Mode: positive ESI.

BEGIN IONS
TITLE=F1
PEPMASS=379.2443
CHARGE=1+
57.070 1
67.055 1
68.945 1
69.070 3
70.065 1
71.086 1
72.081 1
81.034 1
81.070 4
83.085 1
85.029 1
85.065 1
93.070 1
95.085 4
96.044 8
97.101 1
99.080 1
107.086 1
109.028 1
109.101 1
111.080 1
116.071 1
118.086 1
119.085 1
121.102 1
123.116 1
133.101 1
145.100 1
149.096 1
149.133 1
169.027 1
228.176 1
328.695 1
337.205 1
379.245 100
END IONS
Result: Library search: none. Ranked ion formulas (unconfirmed): C17H35N2O7+ 0.24. Fragments with one fitting formula: 149.133 C11H17+, 123.116 C9H15+, 121.102 C9H13+, 119.085 C9H11+, 118.086 C5H12NO2+, 116.071 C5H10NO2+, 109.101 C8H13+, 107.086 C8H11+, 97.101 C7H13+, 95.085 C7H11+, 93.070 C7H9+, 85.029 C4H5O2+, 83.085 C6H11+, 81.070 C6H9+, 72.081 C4H10N+, 71.086 C5H11+, 70.065 C4H8N+, 69.070 C5H9+, 67.055 C5H7+, 57.070 C4H9+. Observed at 5.2 min.

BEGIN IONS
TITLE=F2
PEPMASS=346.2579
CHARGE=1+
55.055 13 C4H7+
57.070 14 C4H9+
67.055 36 C5H7+
69.070 23 C5H9+
79.054 12 C6H7+
81.070 92 C6H9+
83.086 32 C6H11+
93.070 26 C7H9+
95.086 99 C7H11+
96.089 12
97.101 24 C7H13+
105.070 12 C8H9+
107.086 28 C8H11+
109.101 63 C8H13+
119.086 12 C9H11+
121.101 60 C9H13+
123.117 37 C9H15+
125.096 17 C8H13O+
133.101 19 C10H13+
135.117 47 C10H15+
137.133 26 C10H17+
147.117 25 C11H15+
149.133 24 C11H17+
161.133 30 C12H17+
163.149 14 C12H19+
165.128 17 C11H17O+
173.133 14 C13H17+
201.164 23 C15H21+
219.174 13 C15H23O+
243.211 18
251.200 19 C16H27O2+
261.221 40
279.232 100
280.234 21
293.247 15
311.259 23
END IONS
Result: Composition C18H36NO5+; not identified further. (p = 0.99). Observed at 5.2 min.

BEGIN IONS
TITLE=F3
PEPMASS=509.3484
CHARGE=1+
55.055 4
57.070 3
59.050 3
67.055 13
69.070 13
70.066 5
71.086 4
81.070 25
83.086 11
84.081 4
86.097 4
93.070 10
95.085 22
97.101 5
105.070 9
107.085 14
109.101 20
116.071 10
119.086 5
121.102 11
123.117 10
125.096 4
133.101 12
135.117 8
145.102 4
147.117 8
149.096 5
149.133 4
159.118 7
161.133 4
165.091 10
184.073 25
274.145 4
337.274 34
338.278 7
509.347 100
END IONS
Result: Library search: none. No confident formula. Fragments with one fitting formula: 161.133 C12H17+, 159.118 C12H15+, 149.133 C11H17+, 147.117 C11H15+, 145.102 C11H13+, 135.117 C10H15+, 133.101 C10H13+, 123.117 C9H15+, 121.102 C9H13+, 119.086 C9H11+, 116.071 C5H10NO2+, 109.101 C8H13+, 107.085 C8H11+, 105.070 C8H9+, 97.101 C7H13+, 95.085 C7H11+, 93.070 C7H9+, 86.097 C5H12N+, 84.081 C5H10N+, 83.086 C6H11+, 81.070 C6H9+, 71.086 C5H11+, 70.066 C4H8N+, 69.070 C5H9+, 67.055 C5H7+, 59.050 C3H7O+, 57.070 C4H9+, 55.055 C4H7+. Observed at 5.2 min.

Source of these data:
Species: Mus musculus
MS platform: Q Exactive
Preparation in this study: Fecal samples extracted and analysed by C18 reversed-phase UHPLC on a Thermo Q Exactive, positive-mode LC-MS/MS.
Run details: strain: C57BL/6N; medium: regular chow diet; material: feces; time: day 4 of sleep disruption; method: C18 RP UHPLC, Q Exactive, positive mode; treatment: sleep disruption; latitude and longitude as deposited: 42.06 N, 87.67 W
Dataset: ONR MouseStudy
